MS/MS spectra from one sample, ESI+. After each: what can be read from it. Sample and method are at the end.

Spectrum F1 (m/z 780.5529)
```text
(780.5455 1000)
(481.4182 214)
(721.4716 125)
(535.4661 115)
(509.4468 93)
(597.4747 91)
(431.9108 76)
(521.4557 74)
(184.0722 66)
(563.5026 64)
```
No confident match or formula.

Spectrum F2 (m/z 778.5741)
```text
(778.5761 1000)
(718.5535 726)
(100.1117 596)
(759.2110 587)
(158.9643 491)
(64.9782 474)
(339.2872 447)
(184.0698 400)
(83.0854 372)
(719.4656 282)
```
Neutral losses: C2H4O2 to 718.5535. By mass alone: 100.1117 C6H14N+, 83.0854 C6H11+.

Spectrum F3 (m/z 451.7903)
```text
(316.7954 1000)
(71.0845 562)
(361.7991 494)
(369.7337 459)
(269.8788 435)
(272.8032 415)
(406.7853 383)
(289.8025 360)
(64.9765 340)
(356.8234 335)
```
Likely inorganic or metal-containing ion.

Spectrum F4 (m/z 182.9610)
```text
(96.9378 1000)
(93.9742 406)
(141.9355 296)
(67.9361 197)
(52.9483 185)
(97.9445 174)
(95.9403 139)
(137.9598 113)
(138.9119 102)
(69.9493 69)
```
Likely inorganic or metal-containing ion.

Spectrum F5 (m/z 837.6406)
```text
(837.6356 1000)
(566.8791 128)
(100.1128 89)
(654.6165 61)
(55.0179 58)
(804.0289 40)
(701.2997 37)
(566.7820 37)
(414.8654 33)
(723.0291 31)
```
By mass alone: 100.1128 C6H14N+, 55.0179 C3H3O+.

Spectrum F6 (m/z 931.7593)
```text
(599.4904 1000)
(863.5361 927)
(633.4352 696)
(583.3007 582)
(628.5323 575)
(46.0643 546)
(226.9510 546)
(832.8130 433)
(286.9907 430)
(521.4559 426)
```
By mass alone: 46.0643 C2H8N+.

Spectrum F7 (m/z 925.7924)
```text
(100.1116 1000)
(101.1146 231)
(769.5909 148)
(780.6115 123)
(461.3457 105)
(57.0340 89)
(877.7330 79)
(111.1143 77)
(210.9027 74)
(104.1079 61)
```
By mass alone: 100.1116 C6H14N+, 57.0340 C3H5O+.

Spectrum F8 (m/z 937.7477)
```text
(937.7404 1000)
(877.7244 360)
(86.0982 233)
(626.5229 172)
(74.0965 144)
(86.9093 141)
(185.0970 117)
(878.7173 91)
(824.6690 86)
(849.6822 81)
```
By mass alone: 74.0965 C4H12N+.

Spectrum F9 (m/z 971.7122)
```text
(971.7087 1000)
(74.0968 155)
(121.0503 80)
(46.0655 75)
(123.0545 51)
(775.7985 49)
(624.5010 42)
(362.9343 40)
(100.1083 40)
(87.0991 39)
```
By mass alone: 74.0968 C4H12N+, 46.0655 C2H8N+.

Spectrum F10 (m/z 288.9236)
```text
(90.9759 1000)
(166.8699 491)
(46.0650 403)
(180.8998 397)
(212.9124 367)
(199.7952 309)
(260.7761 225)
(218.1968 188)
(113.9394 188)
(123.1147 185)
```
Likely inorganic or metal-containing ion.

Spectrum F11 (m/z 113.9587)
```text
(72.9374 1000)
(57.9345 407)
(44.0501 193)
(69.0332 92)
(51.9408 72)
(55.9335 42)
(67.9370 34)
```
Likely inorganic or metal-containing ion.

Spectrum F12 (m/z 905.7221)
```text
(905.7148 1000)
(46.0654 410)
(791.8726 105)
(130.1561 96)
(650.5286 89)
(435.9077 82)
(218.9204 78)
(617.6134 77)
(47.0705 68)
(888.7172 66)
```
By mass alone: 46.0654 C2H8N+.

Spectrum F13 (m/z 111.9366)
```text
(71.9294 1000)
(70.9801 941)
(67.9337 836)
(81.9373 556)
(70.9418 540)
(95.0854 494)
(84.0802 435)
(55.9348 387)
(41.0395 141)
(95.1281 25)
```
Likely inorganic or metal-containing ion.

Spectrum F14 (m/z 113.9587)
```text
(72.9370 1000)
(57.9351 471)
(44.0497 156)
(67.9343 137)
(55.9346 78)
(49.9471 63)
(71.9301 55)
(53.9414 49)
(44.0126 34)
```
Likely inorganic or metal-containing ion.

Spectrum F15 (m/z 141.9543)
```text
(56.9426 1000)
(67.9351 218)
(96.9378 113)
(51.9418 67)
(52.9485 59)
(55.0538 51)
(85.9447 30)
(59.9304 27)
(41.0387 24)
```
Likely inorganic or metal-containing ion.

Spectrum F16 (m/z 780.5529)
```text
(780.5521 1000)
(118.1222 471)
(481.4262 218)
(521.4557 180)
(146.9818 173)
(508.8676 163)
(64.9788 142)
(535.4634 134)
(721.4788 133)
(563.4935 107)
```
Neutral losses: C3H9N to 721.4788. By mass alone: 118.1222 C6H16NO+.

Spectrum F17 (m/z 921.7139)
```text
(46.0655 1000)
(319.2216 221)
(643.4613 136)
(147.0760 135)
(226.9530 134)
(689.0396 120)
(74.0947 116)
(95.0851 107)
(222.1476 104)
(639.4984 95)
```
By mass alone: 147.0760 C5H11N2O3+, 95.0851 C7H11+, 46.0655 C2H8N+.

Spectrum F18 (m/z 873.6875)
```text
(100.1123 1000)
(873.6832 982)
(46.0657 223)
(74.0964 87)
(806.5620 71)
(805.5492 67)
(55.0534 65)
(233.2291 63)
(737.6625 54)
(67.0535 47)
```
By mass alone: 100.1123 C6H14N+, 74.0964 C4H12N+, 55.0534 C4H7+, 46.0657 C2H8N+.

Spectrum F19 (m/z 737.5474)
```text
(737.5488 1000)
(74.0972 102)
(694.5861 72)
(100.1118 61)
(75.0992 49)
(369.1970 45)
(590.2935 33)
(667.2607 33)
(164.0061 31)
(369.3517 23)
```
By mass alone: 100.1118 C6H14N+.

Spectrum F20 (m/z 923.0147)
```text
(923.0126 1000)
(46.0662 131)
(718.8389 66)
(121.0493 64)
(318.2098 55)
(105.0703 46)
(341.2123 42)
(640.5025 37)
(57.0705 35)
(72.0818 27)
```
By mass alone: 105.0703 C8H9+, 57.0705 C4H9+.

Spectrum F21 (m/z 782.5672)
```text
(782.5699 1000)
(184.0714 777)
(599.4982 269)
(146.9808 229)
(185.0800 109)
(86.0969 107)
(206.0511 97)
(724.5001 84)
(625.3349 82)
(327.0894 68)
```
The ion is C42H82NNaO8P+.

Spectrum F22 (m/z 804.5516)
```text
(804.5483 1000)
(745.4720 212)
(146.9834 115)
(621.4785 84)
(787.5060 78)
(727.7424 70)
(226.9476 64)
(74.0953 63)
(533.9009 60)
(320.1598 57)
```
Ion formula probably C46H79NO8P+.

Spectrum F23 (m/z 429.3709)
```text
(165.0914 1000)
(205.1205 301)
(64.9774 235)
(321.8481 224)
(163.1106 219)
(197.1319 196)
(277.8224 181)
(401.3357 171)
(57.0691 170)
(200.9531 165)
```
The ion is C29H49O2+.

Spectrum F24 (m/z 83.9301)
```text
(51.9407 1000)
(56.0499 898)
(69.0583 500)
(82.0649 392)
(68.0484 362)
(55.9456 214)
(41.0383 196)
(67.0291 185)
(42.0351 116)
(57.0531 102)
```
Unknown.

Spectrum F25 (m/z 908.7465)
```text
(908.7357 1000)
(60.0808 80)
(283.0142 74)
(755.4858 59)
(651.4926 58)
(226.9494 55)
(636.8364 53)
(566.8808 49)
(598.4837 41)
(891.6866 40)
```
By mass alone: 60.0808 C3H10N+.

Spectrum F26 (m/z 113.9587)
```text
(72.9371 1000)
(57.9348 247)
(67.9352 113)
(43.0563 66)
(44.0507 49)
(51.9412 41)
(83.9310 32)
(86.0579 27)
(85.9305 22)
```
Likely inorganic or metal-containing ion.

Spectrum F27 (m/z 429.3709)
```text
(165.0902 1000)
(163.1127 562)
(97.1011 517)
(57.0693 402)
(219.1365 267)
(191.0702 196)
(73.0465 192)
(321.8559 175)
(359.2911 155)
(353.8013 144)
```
The ion is C29H49O2+.

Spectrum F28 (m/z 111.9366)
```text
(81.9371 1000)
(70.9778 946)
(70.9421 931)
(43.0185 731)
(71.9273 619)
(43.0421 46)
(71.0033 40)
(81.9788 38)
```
Likely inorganic or metal-containing ion.

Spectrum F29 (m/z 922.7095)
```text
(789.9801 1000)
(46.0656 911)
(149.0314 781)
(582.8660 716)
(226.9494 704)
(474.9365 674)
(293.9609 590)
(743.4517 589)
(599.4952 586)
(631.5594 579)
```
By mass alone: 46.0656 C2H8N+.

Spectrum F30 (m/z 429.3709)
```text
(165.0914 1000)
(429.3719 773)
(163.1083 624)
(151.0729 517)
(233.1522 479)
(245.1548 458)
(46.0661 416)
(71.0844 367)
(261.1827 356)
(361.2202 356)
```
Ion formula probably C29H49O2+.

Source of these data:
Source: Homo sapiens
MS platform: 6545 Q-TOF LC/MS
Study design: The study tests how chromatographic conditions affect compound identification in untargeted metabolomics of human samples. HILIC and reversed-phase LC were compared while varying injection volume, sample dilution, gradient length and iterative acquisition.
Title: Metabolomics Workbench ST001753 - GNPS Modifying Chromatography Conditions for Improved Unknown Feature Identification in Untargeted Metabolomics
